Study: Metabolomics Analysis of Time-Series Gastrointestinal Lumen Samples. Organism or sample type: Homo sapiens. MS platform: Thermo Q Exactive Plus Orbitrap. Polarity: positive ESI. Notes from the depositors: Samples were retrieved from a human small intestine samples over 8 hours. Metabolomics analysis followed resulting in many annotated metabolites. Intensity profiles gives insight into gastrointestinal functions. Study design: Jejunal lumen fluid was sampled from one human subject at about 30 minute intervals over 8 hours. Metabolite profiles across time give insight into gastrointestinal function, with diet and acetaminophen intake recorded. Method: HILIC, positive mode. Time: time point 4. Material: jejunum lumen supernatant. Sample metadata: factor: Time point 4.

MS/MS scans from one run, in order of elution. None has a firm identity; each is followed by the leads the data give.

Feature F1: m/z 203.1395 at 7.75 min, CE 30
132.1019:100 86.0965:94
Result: Tentatively Ala-Leu, CC(C)CC(NC(=O)C(C)N)C(=O)O or a related isomer (C9H18N2O3, [M+H]+). Class: Carboxylic acids and derivatives. (p = 0.53) The spectrum may be mixed.
Ranked candidates for C9H18N2O3 [M+H]+: Ala-Leu, CC(C)CC(NC(=O)C(C)N)C(=O)O: 53%; Ala-Ile, CCC(C)C(NC(=O)C(C)N)C(=O)O: 10%; not listed: 37%
Fragment ions: m/z 132.1019 C6H14NO2+ (C3H5NO lost); m/z 86.0965 C5H12N+ (C4H7NO3 lost)

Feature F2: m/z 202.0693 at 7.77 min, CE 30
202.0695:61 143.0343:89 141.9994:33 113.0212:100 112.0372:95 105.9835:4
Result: No annotation.

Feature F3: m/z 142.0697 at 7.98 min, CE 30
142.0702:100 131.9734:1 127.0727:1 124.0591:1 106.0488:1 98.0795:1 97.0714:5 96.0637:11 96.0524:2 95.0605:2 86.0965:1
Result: Losses from the precursor: CH2O2 to 96.0637.

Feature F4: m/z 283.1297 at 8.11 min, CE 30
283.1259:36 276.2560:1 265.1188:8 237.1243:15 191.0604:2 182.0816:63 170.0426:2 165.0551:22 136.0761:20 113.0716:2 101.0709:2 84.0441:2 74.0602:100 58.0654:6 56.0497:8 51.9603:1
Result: [M+H]+ of C13H18N2O5; probably Thr-Tyr, CC(O)C(N)C(=O)NC(Cc1ccc(O)cc1)C(=O)O or a near isomer. Class: Carboxylic acids and derivatives. (p = 0.76).
Ranked candidates for C13H18N2O5 [M+H]+: Thr-Tyr, CC(O)C(N)C(=O)NC(Cc1ccc(O)cc1)C(=O)O: 76%; not listed: 24%
Fragment ions: m/z 265.1188 C13H17N2O4+ (H2O lost); m/z 237.1243 C12H17N2O3+ (CH2O2 lost); m/z 182.0816 C9H12NO3+ (C4H7NO2 lost); m/z 165.0551 C9H9O3+ (C4H10N2O2 lost); m/z 136.0761 C8H10NO+ (C5H9NO4 lost); m/z 74.0602 C3H8NO+; m/z 58.0654 C3H8N+; m/z 56.0497 C3H6N+

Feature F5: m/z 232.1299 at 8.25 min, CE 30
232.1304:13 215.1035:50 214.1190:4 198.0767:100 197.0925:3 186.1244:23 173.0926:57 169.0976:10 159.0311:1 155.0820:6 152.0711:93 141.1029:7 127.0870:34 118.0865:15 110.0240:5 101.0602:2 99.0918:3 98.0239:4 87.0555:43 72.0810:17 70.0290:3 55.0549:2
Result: Likely formula C9H17N3O4 ([M+H]+, ion C9H18N3O4+). Class: Carboxylic acids and derivatives. (p = 0.99).
Ranked candidates for C9H17N3O4 [M+H]+: Asn-Val, CC(C)C(NC(=O)C(N)CC(N)=O)C(=O)O: 32%; not listed: 68%
Fragment ions: m/z 232.1304 precursor; m/z 215.1035 C9H15N2O4+ (NH3 lost); m/z 186.1244 C8H16N3O2+ (CH2O2 lost); m/z 173.0926 C7H13N2O3+ (C2H5NO lost); m/z 169.0976 C8H13N2O2+ (CH5NO2 lost); m/z 155.0820 C7H11N2O2+ (C2H7NO2 lost); m/z 152.0711 C8H10NO2+ (CH8N2O2 lost); m/z 141.1029 C7H13N2O+ (C2H5NO3 lost); m/z 127.0870 C6H11N2O+ (C3H7NO3 lost); m/z 118.0865 C5H12NO2+ (C4H6N2O2 lost); m/z 110.0240 C5H4NO2+ (C4H14N2O2 lost); m/z 98.0239 C4H4NO2+ (C5H14N2O2 lost); m/z 87.0555 C3H7N2O+ (C6H11NO3 lost); m/z 72.0810 C4H10N+ (C5H8N2O4 lost)

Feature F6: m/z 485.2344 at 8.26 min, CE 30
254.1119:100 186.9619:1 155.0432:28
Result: Tentatively H-Val-Asn-OH, CC(C)C(N)C(=O)NC(CC(N)=O)C(=O)O or a related isomer (C9H17N3O4, [2M+Na]+). Class: Carboxylic acids and derivatives. Another ion of the same compound would help confirm this. (p = 0.56).
Fragment ions: m/z 254.1119 C9H17N3NaO4+; m/z 155.0432 C4H8N2NaO3+

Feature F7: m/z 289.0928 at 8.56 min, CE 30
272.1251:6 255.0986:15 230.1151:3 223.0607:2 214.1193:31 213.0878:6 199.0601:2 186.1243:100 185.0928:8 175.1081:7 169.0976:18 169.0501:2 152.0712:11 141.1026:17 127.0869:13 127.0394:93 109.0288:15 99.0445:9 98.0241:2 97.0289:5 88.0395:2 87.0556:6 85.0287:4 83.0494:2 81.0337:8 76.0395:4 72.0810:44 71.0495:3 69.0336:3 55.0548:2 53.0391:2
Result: Ion formula probably C12H17O8+. Some main peaks are unassigned, so the spectrum may be mixed. The spectrum may be mixed.

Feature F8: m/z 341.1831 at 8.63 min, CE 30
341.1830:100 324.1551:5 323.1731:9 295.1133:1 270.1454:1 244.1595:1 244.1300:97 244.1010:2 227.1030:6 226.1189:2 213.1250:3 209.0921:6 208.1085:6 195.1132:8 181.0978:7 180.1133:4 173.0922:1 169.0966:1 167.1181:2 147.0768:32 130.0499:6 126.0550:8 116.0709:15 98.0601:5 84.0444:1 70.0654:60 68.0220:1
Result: [M+H]+ of C15H24N4O5; probably Pro-Pro-Gln, NC(=O)CCC(NC(=O)C1CCCN1C(=O)C1CCCN1)C(=O)O or a near isomer. Class: Polypeptides. (p = 0.75).
Ranked candidates for C15H24N4O5 [M+H]+: Pro-Pro-Gln, NC(=O)CCC(NC(=O)C1CCCN1C(=O)C1CCCN1)C(=O)O: 75%; not listed: 25%
Fragment ions: m/z 341.1830 precursor; m/z 323.1731 C15H23N4O4+ (H2O lost); m/z 244.1300 C10H18N3O4+ (C5H7NO lost); m/z 227.1030 C10H15N2O4+ (C5H10N2O lost); m/z 209.0921 C10H13N2O3+ (C5H12N2O2 lost); m/z 208.1085 C10H14N3O2+ (C5H11NO3 lost); m/z 195.1132 C10H15N2O2+ (C5H10N2O3 lost); m/z 181.0978 C9H13N2O2+ (C6H12N2O3 lost); m/z 180.1133 C9H14N3O+ (C6H11NO4 lost); m/z 147.0768 C5H11N2O3+ (C10H14N2O2 lost); m/z 130.0499 C5H8NO3+; m/z 126.0550 C6H8NO2+; m/z 116.0709 C5H10NO2+; m/z 98.0601 C5H8NO+; m/z 70.0654 C4H8N+
